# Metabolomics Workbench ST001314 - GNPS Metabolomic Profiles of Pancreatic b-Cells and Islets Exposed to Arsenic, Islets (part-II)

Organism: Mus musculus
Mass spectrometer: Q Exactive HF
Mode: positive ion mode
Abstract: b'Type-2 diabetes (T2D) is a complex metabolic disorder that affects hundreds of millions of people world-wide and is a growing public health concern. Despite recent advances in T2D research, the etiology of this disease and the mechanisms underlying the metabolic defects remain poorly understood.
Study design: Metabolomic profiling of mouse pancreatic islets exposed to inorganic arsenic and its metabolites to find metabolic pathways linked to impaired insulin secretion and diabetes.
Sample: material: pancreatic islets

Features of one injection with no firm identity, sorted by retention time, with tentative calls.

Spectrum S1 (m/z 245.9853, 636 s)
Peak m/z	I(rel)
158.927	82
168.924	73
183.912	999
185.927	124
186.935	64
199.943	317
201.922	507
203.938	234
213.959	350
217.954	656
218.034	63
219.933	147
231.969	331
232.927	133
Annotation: Likely inorganic or metal-containing ion. Estimated probability 0.80.

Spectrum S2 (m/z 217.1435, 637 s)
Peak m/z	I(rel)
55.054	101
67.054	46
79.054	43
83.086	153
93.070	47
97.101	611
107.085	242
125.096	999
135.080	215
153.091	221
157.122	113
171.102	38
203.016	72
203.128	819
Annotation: Tentatively Dimethyl azelate, COC(=O)CCCCCCCC(=O)OC or a related isomer (C11H20O4, [M+H]+). Estimated probability 0.52.
Peaks: 55.054 = C4H7+; 67.054 = C5H7+; 79.054 = C6H7+; 83.086 = C6H11+; 93.070 = C7H9+; 97.101 = C7H13+; 107.085 = C8H11+; 125.096 = C8H13O+ (C3H8O3 lost); 135.080 = C9H11O+ (C2H10O3 lost); 153.091 = C9H13O2+ (C2H8O2 lost); 157.122 = C9H17O2+ (C2H4O2 lost); 203.128 = C10H19O4+ (CH2 lost)
Ranked candidates for C11H20O4 [M+H]+: Dimethyl azelate, COC(=O)CCCCCCCC(=O)OC, p=0.41; 10-Methoxy-10-oxodecanoic acid, COC(=O)CCCCCCCCC(=O)O, p=0.04; none of these, p=0.55

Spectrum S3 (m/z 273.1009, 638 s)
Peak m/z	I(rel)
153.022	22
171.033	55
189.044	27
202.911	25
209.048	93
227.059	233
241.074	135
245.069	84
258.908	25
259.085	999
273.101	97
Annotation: Likely metal adduct ion. Estimated probability 0.50.

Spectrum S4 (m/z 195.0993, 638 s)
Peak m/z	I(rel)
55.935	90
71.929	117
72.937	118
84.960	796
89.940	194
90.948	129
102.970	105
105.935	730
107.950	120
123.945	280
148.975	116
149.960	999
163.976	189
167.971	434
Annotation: Likely inorganic or metal-containing ion. Estimated probability 0.80.

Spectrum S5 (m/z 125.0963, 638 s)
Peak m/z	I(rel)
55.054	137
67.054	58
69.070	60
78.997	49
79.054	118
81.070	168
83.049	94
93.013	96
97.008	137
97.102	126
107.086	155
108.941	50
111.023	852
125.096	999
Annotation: The ion is C8H13O+.

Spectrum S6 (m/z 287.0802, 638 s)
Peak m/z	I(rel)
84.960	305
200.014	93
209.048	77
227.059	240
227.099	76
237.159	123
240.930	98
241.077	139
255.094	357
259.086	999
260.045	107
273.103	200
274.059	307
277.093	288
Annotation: Precursor loses CO to 259.086, C2H4O2 to 227.059.

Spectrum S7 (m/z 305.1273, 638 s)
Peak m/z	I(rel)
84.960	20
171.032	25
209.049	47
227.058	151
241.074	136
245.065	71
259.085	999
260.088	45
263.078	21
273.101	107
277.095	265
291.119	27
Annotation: Precursor loses C2H4 to 277.095, CH4O to 273.101, C2H6O to 259.085.

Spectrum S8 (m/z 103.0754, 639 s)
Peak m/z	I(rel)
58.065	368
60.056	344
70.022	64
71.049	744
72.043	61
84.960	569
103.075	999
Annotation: Likely formula C5H10O2 ([M+H]+, ion C5H11O2+).

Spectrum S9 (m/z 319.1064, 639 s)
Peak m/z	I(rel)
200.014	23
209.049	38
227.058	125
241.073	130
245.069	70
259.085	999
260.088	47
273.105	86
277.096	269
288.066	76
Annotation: Precursor loses C2H2O to 277.096, C2H4O2 to 259.085.

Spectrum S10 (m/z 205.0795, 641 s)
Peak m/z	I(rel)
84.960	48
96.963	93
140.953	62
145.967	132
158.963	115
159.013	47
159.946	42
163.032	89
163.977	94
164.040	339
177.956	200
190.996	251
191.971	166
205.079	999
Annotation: Ion formula probably C11H13N2S+. This spectrum alone may not be enough to confirm it.

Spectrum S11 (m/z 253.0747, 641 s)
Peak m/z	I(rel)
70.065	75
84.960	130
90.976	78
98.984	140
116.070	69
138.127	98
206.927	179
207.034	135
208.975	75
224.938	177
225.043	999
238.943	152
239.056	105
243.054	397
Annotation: Likely siloxane background ion. Estimated probability 0.95.

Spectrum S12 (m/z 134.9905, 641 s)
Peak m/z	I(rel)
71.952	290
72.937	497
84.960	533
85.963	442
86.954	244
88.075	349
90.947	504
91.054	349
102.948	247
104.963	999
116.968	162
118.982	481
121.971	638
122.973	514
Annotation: Likely inorganic or metal-containing ion. Estimated probability 0.80.

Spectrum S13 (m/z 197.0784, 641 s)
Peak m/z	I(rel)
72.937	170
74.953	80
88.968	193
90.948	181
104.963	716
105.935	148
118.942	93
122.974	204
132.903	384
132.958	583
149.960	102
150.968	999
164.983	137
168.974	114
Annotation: Likely inorganic or metal-containing ion. Estimated probability 0.80.

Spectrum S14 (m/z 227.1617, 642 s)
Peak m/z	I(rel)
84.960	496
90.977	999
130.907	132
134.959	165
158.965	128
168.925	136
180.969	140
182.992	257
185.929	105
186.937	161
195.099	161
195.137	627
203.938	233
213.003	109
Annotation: Precursor loses CH4O to 195.137.

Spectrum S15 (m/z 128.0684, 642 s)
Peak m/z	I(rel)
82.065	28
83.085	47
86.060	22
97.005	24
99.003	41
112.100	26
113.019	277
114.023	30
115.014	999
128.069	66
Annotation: The ion is C4H11NNaO2+. Another ion of the same compound would help confirm this. Some main peaks are unassigned, so the spectrum may be mixed.

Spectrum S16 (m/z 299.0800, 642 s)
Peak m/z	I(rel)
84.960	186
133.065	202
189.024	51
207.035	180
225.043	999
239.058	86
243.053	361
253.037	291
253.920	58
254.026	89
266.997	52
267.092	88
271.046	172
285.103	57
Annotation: Likely siloxane background ion. Estimated probability 0.95.

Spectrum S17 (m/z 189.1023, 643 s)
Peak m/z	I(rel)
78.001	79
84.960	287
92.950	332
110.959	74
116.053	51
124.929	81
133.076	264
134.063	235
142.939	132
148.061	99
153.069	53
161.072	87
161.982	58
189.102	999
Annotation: Precursor loses C2H4 to 161.072.

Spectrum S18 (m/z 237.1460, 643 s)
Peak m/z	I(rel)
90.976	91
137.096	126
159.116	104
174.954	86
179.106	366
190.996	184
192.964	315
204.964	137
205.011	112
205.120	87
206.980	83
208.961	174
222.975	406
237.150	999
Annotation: Precursor loses CH4O to 205.120.

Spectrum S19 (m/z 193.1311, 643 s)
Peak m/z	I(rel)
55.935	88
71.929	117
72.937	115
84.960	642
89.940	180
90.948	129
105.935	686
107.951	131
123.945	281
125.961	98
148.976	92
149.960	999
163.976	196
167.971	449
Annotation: Likely inorganic or metal-containing ion. This scan alone may not settle the call. Estimated probability 0.78.

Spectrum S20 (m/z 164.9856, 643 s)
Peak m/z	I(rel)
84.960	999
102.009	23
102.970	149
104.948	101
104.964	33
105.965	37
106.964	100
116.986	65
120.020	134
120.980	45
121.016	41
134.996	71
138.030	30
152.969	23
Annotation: Likely inorganic or metal-containing ion. Estimated probability 0.80.

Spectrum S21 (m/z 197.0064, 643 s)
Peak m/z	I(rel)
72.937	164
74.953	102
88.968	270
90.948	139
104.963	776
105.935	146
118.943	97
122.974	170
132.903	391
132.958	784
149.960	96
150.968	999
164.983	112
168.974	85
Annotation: Likely inorganic or metal-containing ion. Estimated probability 0.80.

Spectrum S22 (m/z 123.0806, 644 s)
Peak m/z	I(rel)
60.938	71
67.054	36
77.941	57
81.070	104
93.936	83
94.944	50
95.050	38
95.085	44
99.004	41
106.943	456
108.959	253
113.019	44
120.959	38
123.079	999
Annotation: Likely formula C8H10O ([M+H]+, ion C8H11O+).

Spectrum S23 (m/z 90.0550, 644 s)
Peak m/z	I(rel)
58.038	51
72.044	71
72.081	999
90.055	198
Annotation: Ion formula probably C3H8NO2+. Some main peaks are unassigned, so the spectrum may be mixed.

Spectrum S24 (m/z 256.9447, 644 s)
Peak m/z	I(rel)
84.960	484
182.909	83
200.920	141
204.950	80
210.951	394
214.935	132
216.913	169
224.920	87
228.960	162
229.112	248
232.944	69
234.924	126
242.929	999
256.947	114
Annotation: Likely inorganic or metal-containing ion. Estimated probability 0.80.

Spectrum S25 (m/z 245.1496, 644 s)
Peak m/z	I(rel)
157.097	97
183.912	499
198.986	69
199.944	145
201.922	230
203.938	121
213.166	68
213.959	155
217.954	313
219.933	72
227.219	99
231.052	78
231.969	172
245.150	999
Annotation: Unknown.

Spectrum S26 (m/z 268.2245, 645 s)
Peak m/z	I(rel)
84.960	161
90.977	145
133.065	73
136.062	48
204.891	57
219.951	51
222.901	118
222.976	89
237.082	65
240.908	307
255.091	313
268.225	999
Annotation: Ion formula probably C14H31NNaO2+. Another ion of the same compound would help confirm this.

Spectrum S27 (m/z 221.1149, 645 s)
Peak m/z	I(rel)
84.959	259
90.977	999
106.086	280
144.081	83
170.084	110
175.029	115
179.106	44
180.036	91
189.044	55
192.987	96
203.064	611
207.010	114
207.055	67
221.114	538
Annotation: No annotation.

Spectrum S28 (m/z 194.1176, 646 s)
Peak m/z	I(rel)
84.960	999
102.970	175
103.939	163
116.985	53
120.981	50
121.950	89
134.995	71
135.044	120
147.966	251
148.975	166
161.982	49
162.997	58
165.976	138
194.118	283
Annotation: Ion formula probably C11H16NO2+. This spectrum alone may not be enough to confirm it. Some main peaks are unassigned, so the spectrum may be mixed.

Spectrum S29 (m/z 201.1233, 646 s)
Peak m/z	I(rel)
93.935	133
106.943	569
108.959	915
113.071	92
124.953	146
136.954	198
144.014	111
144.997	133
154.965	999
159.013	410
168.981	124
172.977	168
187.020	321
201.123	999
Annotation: Likely inorganic or metal-containing ion. Estimated probability 0.80.
